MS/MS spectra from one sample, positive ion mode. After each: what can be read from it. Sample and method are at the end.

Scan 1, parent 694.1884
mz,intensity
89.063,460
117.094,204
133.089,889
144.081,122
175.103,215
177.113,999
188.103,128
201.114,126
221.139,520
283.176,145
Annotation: Small ions: 144.081 C10H10N+. Eluted at 280 s.

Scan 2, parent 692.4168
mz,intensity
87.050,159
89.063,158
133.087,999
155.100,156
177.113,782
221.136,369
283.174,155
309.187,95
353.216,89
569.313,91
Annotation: Tentative composition C34H62NO13+. Estimated probability 0.52. Eluted at 280 s.
Peaks:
  569.313 C26H49O13+
  353.216 C16H33O8+
  309.187 C21H25O2+
  283.174 C12H27O7+
  177.113 C8H17O4+

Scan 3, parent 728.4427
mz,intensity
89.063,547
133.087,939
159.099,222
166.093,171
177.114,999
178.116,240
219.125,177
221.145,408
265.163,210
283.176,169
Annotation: No annotation. Eluted at 281 s.

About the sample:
Organism or sample type: Homo sapiens
Mass spectrometer: maXis
Extract: ethyl acetate and methanol
Clinical group: cystic fibrosis
Material: sputum
Method: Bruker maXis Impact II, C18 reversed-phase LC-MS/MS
Data set: Longitudinal CF Sputum Samples
